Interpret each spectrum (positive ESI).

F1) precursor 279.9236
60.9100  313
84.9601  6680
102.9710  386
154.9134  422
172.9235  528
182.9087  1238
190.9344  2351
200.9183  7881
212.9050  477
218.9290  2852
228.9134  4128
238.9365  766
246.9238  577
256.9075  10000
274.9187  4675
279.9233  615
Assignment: Likely inorganic or metal-containing ion. Estimated probability 0.80. It comes off at 0.9 min.

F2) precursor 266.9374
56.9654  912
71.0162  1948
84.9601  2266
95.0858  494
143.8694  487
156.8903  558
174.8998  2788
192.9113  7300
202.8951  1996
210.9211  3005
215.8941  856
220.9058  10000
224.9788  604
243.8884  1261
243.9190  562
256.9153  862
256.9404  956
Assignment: Likely inorganic or metal-containing ion. Estimated probability 0.80. It comes off at 0.3 min.

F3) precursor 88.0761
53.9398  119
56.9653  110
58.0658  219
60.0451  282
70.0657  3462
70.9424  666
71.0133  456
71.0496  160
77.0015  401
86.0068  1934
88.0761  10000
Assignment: Losses from the precursor: H2O to 70.0657. Fragment formulas: 70.0657 C4H8N+, 60.0451 C2H6NO+. Ion C4H10NO+, likely [M+H]+ of C4H9NO; structure open. Estimated probability 0.87. It comes off at 0.2 min.

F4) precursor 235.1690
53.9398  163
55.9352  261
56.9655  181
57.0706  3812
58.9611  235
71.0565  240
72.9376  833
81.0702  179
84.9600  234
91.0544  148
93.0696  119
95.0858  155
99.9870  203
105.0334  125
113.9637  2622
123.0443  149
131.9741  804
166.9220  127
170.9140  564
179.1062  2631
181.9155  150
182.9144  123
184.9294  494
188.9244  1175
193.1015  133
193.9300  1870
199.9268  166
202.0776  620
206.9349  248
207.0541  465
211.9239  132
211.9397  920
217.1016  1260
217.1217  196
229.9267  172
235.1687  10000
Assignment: Losses from the precursor: C4H8 to 179.1062. Best ion formula, uncertain: C15H23O2+. The call may need more than this one scan. It comes off at 0.5 min.

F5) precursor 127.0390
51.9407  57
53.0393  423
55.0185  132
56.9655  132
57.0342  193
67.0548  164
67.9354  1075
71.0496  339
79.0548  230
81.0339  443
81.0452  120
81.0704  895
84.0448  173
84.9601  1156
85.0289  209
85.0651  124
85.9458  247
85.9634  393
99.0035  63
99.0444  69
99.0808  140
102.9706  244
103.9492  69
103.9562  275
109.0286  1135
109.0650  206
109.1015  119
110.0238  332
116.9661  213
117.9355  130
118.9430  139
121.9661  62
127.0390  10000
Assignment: Losses from the precursor: H2O to 109.0286, C2H2O to 85.0289, CH2O2 to 81.0339, C2H2O3 to 53.0393. Fragments: 109.0286 C6H5O2+, 81.0339 C5H5O+. Ion formula C6H7O3+; adduct and structure open. It comes off at 1.1 min.

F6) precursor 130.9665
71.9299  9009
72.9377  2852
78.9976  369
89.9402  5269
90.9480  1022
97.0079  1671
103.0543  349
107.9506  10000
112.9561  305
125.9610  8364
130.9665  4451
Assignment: Likely inorganic or metal-containing ion. Estimated probability 0.80. It comes off at 0.4 min.

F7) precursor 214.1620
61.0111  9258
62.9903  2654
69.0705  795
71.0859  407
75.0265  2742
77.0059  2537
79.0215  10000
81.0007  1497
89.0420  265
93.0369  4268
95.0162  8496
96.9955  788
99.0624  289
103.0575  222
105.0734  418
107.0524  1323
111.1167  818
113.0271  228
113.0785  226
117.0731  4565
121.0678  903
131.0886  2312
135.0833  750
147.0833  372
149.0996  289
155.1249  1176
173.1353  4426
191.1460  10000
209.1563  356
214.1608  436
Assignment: Small ions: 111.1167 C8H15+, 69.0705 C5H9+. Formula: undetermined. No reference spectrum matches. It comes off at 0.0 min.

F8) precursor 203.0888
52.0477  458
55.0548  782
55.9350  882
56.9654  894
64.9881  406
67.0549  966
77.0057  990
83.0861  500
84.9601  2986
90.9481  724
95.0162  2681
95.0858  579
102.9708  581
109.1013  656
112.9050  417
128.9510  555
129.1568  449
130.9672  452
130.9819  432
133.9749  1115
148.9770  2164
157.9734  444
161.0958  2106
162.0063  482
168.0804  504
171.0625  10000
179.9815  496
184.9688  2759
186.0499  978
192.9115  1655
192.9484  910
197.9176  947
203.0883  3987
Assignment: Losses from the precursor: CH4O to 171.0625. Small ions: 67.0549 C5H7+. Formula: undetermined. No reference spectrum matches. It comes off at 0.4 min.

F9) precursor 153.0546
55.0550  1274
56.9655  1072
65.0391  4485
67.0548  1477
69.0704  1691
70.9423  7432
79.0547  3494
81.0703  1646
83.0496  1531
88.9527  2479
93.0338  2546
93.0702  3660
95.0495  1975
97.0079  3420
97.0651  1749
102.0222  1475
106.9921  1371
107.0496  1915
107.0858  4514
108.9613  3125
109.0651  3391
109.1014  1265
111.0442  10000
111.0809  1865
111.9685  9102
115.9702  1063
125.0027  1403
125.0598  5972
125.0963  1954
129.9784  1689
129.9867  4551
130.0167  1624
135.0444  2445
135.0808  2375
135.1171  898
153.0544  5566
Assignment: Losses from the precursor: CO to 125.0598, C2H2O to 111.0442, CO2 to 109.0651, C2H2O3 to 79.0547. Ion formula C8H9O3+; adduct and structure open. It comes off at 0.8 min.

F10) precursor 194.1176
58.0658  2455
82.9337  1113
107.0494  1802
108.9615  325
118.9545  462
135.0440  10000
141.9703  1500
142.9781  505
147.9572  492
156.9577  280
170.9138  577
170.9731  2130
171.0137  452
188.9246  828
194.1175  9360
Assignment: Losses from the precursor: C3H9N to 135.0440. [M]+ of C11H16NO2; best candidate, uncertain: (4-carboxyphenyl)methyl-trimethylazanium, C[N+](C)(C)Cc1ccc(C(=O)O)cc1. This scan alone may not settle the call. Estimated probability 0.62. It comes off at 0.3 min.
Ranked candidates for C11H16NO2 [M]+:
0.62 (4-carboxyphenyl)methyl-trimethylazanium, C[N+](C)(C)Cc1ccc(C(=O)O)cc1
0.03 (3-carboxyphenyl)methyl-trimethylazanium, C[N+](C)(C)Cc1cccc(C(=O)O)c1
0.35 something else

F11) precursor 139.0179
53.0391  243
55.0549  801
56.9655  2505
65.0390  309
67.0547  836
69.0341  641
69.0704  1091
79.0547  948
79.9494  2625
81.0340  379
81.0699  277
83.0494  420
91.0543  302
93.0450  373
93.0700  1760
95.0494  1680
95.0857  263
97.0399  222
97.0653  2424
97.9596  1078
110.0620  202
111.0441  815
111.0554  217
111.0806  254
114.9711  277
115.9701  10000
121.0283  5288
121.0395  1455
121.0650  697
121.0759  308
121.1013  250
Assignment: Small ions: 55.0549 C4H7+. Formula: undetermined. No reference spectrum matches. It comes off at 0.5 min.

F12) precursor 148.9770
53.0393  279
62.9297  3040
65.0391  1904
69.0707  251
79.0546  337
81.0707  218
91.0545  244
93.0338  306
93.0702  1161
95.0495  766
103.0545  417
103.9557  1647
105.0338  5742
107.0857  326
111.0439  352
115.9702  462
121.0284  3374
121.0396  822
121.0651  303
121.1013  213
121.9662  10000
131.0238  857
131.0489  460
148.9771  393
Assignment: Losses from the precursor: HCN to 121.9662, CH3NO to 103.9557. Formula: undetermined. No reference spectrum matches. It comes off at 0.5 min.

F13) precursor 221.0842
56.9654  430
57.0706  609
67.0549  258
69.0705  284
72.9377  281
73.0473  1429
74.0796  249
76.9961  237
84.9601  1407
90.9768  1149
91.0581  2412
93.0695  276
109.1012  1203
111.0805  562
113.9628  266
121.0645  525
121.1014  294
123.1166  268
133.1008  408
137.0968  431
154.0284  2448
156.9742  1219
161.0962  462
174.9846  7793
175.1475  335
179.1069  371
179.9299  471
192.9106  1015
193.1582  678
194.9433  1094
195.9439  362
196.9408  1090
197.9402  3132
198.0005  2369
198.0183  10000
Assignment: Small ions: 111.0805 C7H11O+, 109.1012 C8H13+, 57.0706 C4H9+. Formula: undetermined. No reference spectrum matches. It comes off at 0.2 min.

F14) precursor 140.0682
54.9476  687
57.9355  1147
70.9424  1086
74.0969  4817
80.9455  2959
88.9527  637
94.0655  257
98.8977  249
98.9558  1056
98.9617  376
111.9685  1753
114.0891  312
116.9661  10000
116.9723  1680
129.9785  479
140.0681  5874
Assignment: Likely inorganic or metal-containing ion. Estimated probability 0.80. It comes off at 0.4 min.

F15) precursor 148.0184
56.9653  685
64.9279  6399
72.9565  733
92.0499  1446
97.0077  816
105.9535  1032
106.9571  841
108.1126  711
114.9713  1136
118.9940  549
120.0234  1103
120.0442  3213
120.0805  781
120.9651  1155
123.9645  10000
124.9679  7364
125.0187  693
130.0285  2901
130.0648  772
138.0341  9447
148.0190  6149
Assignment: Losses from the precursor: CO to 120.0234. Formula: undetermined. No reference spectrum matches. It comes off at 0.5 min.

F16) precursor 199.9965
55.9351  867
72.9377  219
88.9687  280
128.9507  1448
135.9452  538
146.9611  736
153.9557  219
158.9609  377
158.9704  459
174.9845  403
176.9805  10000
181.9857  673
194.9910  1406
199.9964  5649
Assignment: Likely inorganic or metal-containing ion. Estimated probability 0.80. It comes off at 0.4 min.

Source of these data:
Instrument: q-exactive plus
Run type: standard
Dataset: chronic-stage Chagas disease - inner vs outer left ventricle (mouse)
